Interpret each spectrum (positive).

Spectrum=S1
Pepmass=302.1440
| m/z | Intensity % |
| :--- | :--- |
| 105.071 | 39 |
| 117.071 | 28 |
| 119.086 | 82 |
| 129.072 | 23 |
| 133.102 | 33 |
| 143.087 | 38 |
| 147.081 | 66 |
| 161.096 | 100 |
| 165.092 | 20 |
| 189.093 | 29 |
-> Ion formula probably C14H24NO4S+. Confidence 0.50. Elutes at 3.8 min.
Assigned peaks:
- 189.093 C12H13O2+
- 165.092 C10H13O2+
- 161.096 C11H13O+
- 147.081 C10H11O+
- 143.087 C11H11+
- 133.102 C10H13+
- 119.086 C9H11+
- 117.071 C9H9+
- 105.071 C8H9+

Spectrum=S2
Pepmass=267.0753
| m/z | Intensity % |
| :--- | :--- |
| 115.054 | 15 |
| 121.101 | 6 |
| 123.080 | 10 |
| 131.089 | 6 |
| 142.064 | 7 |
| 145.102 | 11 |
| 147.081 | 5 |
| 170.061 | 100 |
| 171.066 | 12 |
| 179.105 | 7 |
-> C13H12N2NaO3+; most likely C13H12N2O3 as [M+Na]+. No structure assigned. Confidence 0.87. Elutes at 3.9 min.
Structure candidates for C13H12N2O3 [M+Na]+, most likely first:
- Indolyl-3-acryloylglycine, O=C(O)CNC(=O)C=Cc1c[nH]c2ccccc12 0.48
- 2-[3-(1H-indol-2-yl)prop-2-enoylamino]acetic acid, O=C(O)CNC(=O)C=Cc1cc2ccccc2[nH]1 0.16
- none of these 0.36
Assigned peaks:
- 170.061 C11H8NO+ loss of C2H4NNaO2
- 147.081 C10H11O+
- 142.064 C8H9NNa+

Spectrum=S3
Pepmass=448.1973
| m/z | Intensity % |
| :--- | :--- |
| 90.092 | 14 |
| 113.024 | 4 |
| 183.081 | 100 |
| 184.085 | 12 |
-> Ion formula probably C23H30NO8+. Confidence 0.64. Elutes at 3.8 min.
Assigned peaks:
- 183.081 C13H11O+

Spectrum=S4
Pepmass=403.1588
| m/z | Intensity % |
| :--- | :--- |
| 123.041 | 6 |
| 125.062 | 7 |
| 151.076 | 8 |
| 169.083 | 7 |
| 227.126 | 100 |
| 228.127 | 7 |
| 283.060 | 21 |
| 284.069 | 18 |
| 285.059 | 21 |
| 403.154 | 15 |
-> Ion formula probably C16H28NaO10+. Confidence 0.56. Elutes at 3.7 min.
Assigned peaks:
- 285.059 C10H14NaO8+
- 227.126 C10H20NaO4+
- 151.076 C9H11O2+

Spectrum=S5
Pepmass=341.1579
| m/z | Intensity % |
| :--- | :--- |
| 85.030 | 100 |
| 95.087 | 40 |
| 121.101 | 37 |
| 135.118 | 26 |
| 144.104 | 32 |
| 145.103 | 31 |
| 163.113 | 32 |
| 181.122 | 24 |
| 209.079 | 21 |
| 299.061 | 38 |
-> Ion formula probably C15H26NaO7+. The call may need more than this one scan. Confidence 0.61. Elutes at 3.9 min.
Assigned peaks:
- 209.079 C9H14NaO4+
- 163.113 C11H15O+
- 145.103 C11H13+
- 135.118 C10H15+
- 121.101 C9H13+
- 95.087 C7H11+
- 85.030 C4H5O2+

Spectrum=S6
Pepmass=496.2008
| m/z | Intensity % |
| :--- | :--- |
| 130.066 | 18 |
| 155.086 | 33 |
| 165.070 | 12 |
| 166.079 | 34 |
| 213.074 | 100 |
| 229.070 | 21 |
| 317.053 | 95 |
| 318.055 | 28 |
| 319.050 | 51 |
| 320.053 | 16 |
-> By mass alone: 155.086 C12H11+, 130.066 C9H8N+. Possible markers: 130.066 (indole methylene). No confident formula. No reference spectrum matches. Elutes at 3.7 min.

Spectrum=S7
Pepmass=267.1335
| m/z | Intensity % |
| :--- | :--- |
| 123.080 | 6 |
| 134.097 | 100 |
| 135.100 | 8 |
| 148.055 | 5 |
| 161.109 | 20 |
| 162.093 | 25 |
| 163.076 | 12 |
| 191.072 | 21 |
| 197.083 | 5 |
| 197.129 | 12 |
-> Ion formula probably C13H19N2O4+. The call may need more than this one scan. Confidence 0.72. Elutes at 3.8 min.
Structure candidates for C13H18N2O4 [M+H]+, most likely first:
- COC(=O)c1cc(NC(CC(C)C)C(=O)O)ccn1 0.12
- COC(=O)c1ccc(NC(CC(C)C)C(=O)O)cn1 (in silico) 0.11
- none of these 0.77
Assigned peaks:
- 197.129 C10H17N2O2+ loss of C3H2O2
- 197.083 C10H13O4+ loss of C3H6N2
- 191.072 C11H11O3+ loss of C2H8N2O
- 163.076 C10H11O2+
- 162.093 C10H12NO+
- 161.109 C10H13N2+
- 134.097 C9H12N+

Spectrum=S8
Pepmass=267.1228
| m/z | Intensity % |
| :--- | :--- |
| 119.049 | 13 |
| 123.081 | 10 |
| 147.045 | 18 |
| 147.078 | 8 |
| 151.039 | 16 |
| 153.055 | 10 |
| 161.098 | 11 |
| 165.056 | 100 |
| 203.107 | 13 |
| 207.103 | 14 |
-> Ion formula probably C14H19O5+. Confidence 0.59. Elutes at 4.0 min.
Assigned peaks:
- 207.103 C12H15O3+ loss of C2H4O2
- 203.107 C13H15O2+ loss of CH2O2 + H2O
- 165.056 C9H9O3+
- 153.055 C8H9O3+
- 151.039 C8H7O3+
- 147.045 C9H7O2+
- 119.049 C8H7O+

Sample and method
Organisms in the study include: Homo sapiens, Vigna unguiculata
Acquired on: maXis
Study design: Untargeted mass spectrometry of methanol extracts from legume (cowpea) food samples, part of a legume consumption study that also involved human urine. Samples are cowpea varieties and a few complex food samples, with blanks.
Extract: methanol
Data set: legume consumption untargeted MS data
